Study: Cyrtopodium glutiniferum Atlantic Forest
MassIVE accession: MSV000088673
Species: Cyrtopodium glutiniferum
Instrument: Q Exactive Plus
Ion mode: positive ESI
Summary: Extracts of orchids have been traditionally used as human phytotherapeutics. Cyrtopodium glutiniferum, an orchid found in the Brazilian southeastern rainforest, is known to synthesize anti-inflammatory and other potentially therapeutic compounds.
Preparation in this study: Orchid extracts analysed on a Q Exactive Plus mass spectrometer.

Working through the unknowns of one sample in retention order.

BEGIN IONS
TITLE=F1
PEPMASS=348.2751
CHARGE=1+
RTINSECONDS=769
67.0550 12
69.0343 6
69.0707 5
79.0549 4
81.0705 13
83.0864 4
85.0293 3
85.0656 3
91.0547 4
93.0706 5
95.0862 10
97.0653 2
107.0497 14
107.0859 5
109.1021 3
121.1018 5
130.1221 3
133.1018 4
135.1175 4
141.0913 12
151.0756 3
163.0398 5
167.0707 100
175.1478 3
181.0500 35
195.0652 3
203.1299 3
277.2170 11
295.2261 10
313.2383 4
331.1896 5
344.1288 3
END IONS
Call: Ion C18H38NO5+, likely [M+NH4]+ of C18H34O5; structure open.
Peak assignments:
- m/z 277.2170 C18H29O2+ (H9NO3 lost)
- m/z 167.0707 C9H11O3+ (C9H27NO2 lost)
- m/z 141.0913 C8H13O2+
- m/z 135.1175 C10H15+
- m/z 121.1018 C9H13+
- m/z 107.0859 C8H11+
- m/z 107.0497 C7H7O+
- m/z 95.0862 C7H11+
- m/z 93.0706 C7H9+
- m/z 83.0864 C6H11+
- m/z 81.0705 C6H9+
- m/z 79.0549 C6H7+
- m/z 69.0707 C5H9+
- m/z 69.0343 C4H5O+
- m/z 67.0550 C5H7+

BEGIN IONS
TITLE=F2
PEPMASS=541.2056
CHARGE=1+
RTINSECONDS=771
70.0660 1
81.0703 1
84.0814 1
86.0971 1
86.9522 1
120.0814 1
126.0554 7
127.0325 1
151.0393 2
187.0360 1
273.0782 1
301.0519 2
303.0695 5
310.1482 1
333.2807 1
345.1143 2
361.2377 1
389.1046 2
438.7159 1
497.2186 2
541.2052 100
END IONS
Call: Precursor loses CO2 to 497.2186. By mass alone: 126.0554 C6H8NO2+, 120.0814 C8H10N+, 86.0971 C5H12N+, 84.0814 C5H10N+, 81.0703 C6H9+. Commonly read as 120.0814 (phenylalanine immonium), 86.0971 (leucine or isoleucine immonium), 84.0814 (lysine or pipecolate immonium), though other structures fit. No formula scored well. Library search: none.

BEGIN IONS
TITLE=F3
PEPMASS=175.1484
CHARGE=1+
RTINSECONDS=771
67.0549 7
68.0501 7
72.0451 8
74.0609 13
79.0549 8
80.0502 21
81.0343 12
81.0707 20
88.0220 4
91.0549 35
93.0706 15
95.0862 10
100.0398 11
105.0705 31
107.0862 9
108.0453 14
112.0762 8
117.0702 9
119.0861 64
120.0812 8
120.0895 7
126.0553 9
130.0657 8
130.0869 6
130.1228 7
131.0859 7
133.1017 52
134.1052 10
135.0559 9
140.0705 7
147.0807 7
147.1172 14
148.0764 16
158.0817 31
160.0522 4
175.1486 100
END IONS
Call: Precursor loses C2H4 to 147.1172, C3H6 to 133.1017, C4H8 to 119.0861, C5H8 to 107.0862. By mass alone: 147.1172 C11H15+, 133.1017 C10H13+, 131.0859 C10H11+, 119.0861 C9H11+, 117.0702 C9H9+, 107.0862 C8H11+, 105.0705 C8H9+, 95.0862 C7H11+, 93.0706 C7H9+, 91.0549 C7H7+, 81.0707 C6H9+, 79.0549 C6H7+, 67.0549 C5H7+. Commonly read as 91.0549 (benzyl or tropylium), though other structures fit. No formula scored well. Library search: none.

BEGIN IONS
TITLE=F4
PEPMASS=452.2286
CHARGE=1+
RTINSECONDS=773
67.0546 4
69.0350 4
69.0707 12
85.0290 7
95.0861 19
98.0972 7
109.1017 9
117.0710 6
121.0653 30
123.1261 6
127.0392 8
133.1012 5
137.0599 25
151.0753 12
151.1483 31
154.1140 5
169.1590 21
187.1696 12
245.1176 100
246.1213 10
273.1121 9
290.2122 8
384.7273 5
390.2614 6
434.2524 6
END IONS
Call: Ion C23H34NO8+, likely [M+NH4]+ of C23H30O8; structure open.
Peak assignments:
- m/z 290.2122 C18H28NO2+ (C5H6O6 lost)
- m/z 245.1176 C15H17O3+
- m/z 187.1696 C11H23O2+
- m/z 169.1590 C11H21O+
- m/z 151.1483 C11H19+
- m/z 151.0753 C9H11O2+
- m/z 137.0599 C8H9O2+
- m/z 133.1012 C10H13+
- m/z 127.0392 C6H7O3+
- m/z 121.0653 C8H9O+
- m/z 117.0710 C9H9+
- m/z 109.1017 C8H13+
- m/z 95.0861 C7H11+
- m/z 85.0290 C4H5O2+
- m/z 69.0707 C5H9+
- m/z 67.0546 C5H7+

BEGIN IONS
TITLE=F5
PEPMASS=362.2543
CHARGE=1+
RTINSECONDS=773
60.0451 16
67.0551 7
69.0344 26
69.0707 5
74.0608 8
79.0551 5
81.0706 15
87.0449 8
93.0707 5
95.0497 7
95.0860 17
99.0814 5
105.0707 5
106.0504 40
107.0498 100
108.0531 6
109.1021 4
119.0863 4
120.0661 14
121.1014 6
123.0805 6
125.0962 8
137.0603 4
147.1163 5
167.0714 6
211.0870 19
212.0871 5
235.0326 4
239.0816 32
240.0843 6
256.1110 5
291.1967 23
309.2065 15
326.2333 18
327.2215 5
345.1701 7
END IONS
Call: Ion formula probably C18H36NO6+.
Peak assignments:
- m/z 291.1967 C18H27O3+ (H9NO3 lost)
- m/z 167.0714 C9H11O3+ (C9H25NO3 lost)
- m/z 137.0603 C8H9O2+
- m/z 125.0962 C8H13O+
- m/z 123.0805 C8H11O+
- m/z 121.1014 C9H13+
- m/z 120.0661 C4H10NO3+
- m/z 109.1021 C8H13+
- m/z 107.0498 C7H7O+
- m/z 106.0504 C3H8NO3+
- m/z 105.0707 C8H9+
- m/z 99.0814 C6H11O+
- m/z 95.0860 C7H11+
- m/z 95.0497 C6H7O+
- m/z 93.0707 C7H9+
- m/z 87.0449 C4H7O2+
- m/z 81.0706 C6H9+
- m/z 79.0551 C6H7+
- m/z 74.0608 C3H8NO+
- m/z 69.0707 C5H9+
- m/z 69.0344 C4H5O+
- m/z 67.0551 C5H7+
- m/z 60.0451 C2H6NO+

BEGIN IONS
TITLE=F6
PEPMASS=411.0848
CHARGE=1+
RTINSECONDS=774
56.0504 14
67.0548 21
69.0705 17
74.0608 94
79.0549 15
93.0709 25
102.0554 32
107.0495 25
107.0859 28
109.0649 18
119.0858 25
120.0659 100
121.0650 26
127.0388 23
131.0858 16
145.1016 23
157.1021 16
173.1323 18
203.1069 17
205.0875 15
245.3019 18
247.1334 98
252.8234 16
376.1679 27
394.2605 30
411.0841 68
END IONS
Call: By mass alone: 157.1021 C12H13+, 145.1016 C11H13+, 131.0858 C10H11+, 121.0650 C8H9O+, 120.0659 C4H10NO3+, 119.0858 C9H11+, 109.0649 C7H9O+, 107.0859 C8H11+, 107.0495 C7H7O+, 102.0554 C4H8NO2+, 93.0709 C7H9+, 79.0549 C6H7+, 74.0608 C3H8NO+, 69.0705 C5H9+, 67.0548 C5H7+. No formula scored well. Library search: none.

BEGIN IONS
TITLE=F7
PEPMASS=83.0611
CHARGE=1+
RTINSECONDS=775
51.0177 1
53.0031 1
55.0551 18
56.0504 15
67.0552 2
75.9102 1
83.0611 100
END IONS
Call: Ion formula probably C4H7N2+.

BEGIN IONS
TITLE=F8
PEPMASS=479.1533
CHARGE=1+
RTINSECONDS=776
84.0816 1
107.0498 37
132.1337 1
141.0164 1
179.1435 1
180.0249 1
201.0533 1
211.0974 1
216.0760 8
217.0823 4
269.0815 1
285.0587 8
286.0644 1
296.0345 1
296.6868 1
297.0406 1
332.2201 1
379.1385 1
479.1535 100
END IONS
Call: Ion C21H28NaO11+, likely [M+Na]+ of C21H28O11; structure open.
Peak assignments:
- m/z 479.1535 C21H28NaO11+ precursor
- m/z 285.0587 C10H14NaO8+ (C11H14O3 lost)
- m/z 216.0760 C11H13NaO3+•
- m/z 107.0498 C7H7O+

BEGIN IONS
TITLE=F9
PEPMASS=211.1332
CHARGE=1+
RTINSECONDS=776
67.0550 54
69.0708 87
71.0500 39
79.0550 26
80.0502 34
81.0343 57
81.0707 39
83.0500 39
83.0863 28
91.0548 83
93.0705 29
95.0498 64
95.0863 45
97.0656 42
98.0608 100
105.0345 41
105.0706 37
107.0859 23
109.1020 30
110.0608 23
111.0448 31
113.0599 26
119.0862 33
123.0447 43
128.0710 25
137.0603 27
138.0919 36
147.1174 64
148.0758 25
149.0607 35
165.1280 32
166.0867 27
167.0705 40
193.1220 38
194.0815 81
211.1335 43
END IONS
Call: Precursor loses CH2O2 to 165.1280, CH2O2 + H2O to 147.1174. By mass alone: 165.1280 C11H17O+, 147.1174 C11H15+, 138.0919 C8H12NO+, 123.0447 C7H7O2+, 119.0862 C9H11+, 113.0599 C6H9O2+, 111.0448 C6H7O2+, 109.1020 C8H13+, 107.0859 C8H11+, 105.0706 C8H9+, 97.0656 C6H9O+, 95.0863 C7H11+, 95.0498 C6H7O+, 93.0705 C7H9+, 91.0548 C7H7+, 83.0863 C6H11+, 83.0500 C5H7O+, 81.0707 C6H9+, 81.0343 C5H5O+, 79.0550 C6H7+, 71.0500 C4H7O+, 67.0550 C5H7+. Commonly read as 91.0548 (benzyl or tropylium), though other structures fit. No formula scored well. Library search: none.

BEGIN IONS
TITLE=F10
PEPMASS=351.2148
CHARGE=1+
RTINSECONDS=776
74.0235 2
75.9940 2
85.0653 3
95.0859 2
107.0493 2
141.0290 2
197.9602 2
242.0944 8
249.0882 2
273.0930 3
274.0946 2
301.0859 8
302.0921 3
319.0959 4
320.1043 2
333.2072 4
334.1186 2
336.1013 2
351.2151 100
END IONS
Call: Ion formula probably C18H32NaO5+. This ion alone may not settle the call.

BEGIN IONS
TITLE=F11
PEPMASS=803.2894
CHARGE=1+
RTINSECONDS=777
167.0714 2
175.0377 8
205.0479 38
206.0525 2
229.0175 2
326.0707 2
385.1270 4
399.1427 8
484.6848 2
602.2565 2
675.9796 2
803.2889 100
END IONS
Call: Ion C41H48NaO15+, likely [M+Na]+ of C41H48O15; structure open. This scan alone may not settle the call.
Possible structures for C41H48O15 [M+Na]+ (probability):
- COc1cc(C(O)C(CO)Oc2ccc(C(O)C(CO)Oc3c(OC)cc(C4Oc5c(OC)cc(C=CCO)cc5C4CO)cc3OC)cc2OC)ccc1O (in silico), p=0.17
- something else, p=0.83
Peak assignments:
- m/z 803.2889 C41H48NaO15+ precursor
- m/z 399.1427 C20H24NaO7+
- m/z 385.1270 C19H22NaO7+
- m/z 205.0479 C9H10NaO4+
- m/z 175.0377 C8H8NaO3+
- m/z 167.0714 C9H11O3+

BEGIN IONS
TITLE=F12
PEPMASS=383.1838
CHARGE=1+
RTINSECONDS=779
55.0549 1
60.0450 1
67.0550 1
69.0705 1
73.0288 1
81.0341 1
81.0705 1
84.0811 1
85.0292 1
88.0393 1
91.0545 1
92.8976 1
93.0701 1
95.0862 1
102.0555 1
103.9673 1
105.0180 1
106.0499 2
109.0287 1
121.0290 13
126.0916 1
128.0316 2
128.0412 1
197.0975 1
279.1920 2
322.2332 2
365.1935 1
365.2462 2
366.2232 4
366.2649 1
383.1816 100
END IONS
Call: By mass alone: 126.0916 C7H12NO+, 102.0555 C4H8NO2+, 95.0862 C7H11+, 93.0701 C7H9+, 91.0545 C7H7+, 88.0393 C3H6NO2+, 85.0292 C4H5O2+, 84.0811 C5H10N+, 81.0705 C6H9+, 73.0288 C3H5O2+, 69.0705 C5H9+, 60.0450 C2H6NO+. No formula scored well. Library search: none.

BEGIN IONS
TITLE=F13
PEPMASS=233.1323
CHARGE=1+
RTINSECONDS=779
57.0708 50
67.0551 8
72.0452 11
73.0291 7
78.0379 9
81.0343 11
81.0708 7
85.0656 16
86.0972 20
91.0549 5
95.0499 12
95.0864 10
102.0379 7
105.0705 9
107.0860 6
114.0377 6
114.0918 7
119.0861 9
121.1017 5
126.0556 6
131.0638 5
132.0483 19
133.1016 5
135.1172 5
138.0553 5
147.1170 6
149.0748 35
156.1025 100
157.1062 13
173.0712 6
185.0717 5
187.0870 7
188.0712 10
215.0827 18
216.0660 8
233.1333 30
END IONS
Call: Ion C10H21N2O2S+, likely [M+H]+ of C10H20N2O2S; structure open.
Possible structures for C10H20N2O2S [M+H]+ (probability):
- CCC(C)C(=O)NCCC(=O)NCCS (in silico), p=0.10
- something else, p=0.90
Peak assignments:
- m/z 233.1333 C10H21N2O2S+ precursor
- m/z 156.1025 C8H14NO2+ (C2H7NS lost)
- m/z 149.0748 C5H13N2OS+ (C5H8O lost)
- m/z 135.1172 C10H15+ (H6N2O2S lost)
- m/z 133.1016 C10H13+ (H8N2O2S lost)
- m/z 132.0483 C5H10NOS+ (C5H11NO lost)
- m/z 131.0638 C5H11N2S+ (C5H10O2 lost)
- m/z 126.0556 C6H8NO2+ (C4H13NS lost)
- m/z 121.1017 C9H13+ (CH8N2O2S lost)
- m/z 119.0861 C9H11+ (CH10N2O2S lost)
- m/z 114.0918 C6H12NO+ (C4H9NOS lost)
- m/z 114.0377 C5H8NS+ (C5H13NO2 lost)
- m/z 107.0860 C8H11+ (C2H10N2O2S lost)
- m/z 105.0705 C8H9+ (C2H12N2O2S lost)
- m/z 102.0379 C4H8NS+ (C6H13NO2 lost)
- m/z 95.0864 C7H11+ (C3H10N2O2S lost)
- m/z 95.0499 C6H7O+ (C4H14N2OS lost)
- m/z 91.0549 C7H7+ (C3H14N2O2S lost)
- m/z 86.0972 C5H12N+ (C5H9NO2S lost)
- m/z 85.0656 C5H9O+ (C5H12N2OS lost)
- m/z 81.0708 C6H9+ (C4H12N2O2S lost)
- m/z 81.0343 C5H5O+ (C5H16N2OS lost)
- m/z 78.0379 C2H8NS+ (C8H13NO2 lost)
- m/z 73.0291 C3H5O2+ (C7H16N2S lost)
- m/z 72.0452 C3H6NO+ (C7H15NOS lost)
- m/z 67.0551 C5H7+ (C5H14N2O2S lost)
- m/z 57.0708 C4H9+ (C6H12N2O2S lost)

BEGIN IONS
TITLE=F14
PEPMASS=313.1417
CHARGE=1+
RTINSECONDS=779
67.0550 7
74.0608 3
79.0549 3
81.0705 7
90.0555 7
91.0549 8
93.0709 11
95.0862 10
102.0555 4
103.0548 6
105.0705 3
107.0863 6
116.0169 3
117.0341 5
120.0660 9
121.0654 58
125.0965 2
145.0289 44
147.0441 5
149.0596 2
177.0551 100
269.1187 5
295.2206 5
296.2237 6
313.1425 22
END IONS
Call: By mass alone: 121.0654 C8H9O+, 120.0660 C4H10NO3+, 107.0863 C8H11+, 103.0548 C8H7+, 95.0862 C7H11+, 93.0709 C7H9+, 91.0549 C7H7+, 90.0555 C3H8NO2+, 81.0705 C6H9+, 67.0550 C5H7+. Tentative formulas, best first: C12H26O7P+, score 0.43; C17H22NaO4+, score 0.11. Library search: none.

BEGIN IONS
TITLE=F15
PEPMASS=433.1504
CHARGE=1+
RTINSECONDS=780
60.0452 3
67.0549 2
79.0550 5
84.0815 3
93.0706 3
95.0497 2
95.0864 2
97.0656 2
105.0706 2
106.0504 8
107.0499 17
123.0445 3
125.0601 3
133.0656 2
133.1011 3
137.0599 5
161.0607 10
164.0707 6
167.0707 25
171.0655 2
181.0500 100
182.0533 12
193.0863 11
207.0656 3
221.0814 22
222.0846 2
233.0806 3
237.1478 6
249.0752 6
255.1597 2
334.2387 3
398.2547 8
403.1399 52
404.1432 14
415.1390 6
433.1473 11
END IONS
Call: Ion C22H25O9+, likely [M+H]+ of C22H24O9; structure open.
Possible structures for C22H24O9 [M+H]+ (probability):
- C=C(C(=O)c1cc(OC)c(O)c(OC)c1)C(CO)C(=O)c1cc(OC)c(O)c(OC)c1, p=0.18
- COc1cc(C2OC(=O)C3C(c4cc(OC)c(O)c(OC)c4)OCC23)cc(OC)c1O (in silico), p=0.09
- something else, p=0.73
Peak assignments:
- m/z 433.1473 C22H25O9+ precursor
- m/z 403.1399 C21H23O8+ (CH2O lost)
- m/z 221.0814 C12H13O4+
- m/z 193.0863 C11H13O3+
- m/z 181.0500 C9H9O4+
- m/z 167.0707 C9H11O3+
- m/z 161.0607 C10H9O2+
- m/z 137.0599 C8H9O2+
- m/z 107.0499 C7H7O+
- m/z 79.0550 C6H7+

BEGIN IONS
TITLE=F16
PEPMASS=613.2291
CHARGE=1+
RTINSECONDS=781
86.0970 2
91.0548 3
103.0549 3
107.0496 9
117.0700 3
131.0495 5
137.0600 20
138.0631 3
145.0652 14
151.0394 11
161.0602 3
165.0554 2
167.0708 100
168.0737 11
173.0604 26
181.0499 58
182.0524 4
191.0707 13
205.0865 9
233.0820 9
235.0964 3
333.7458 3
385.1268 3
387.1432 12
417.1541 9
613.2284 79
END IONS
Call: Ion formula probably C32H37O12+. Class: Furanoid lignans.
Peak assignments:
- m/z 613.2284 C32H37O12+ precursor
- m/z 233.0820 C13H13O4+
- m/z 205.0865 C12H13O3+
- m/z 191.0707 C11H11O3+
- m/z 181.0499 C9H9O4+
- m/z 173.0604 C11H9O2+
- m/z 167.0708 C9H11O3+
- m/z 151.0394 C8H7O3+
- m/z 145.0652 C10H9O+
- m/z 137.0600 C8H9O2+
- m/z 131.0495 C9H7O+
- m/z 107.0496 C7H7O+
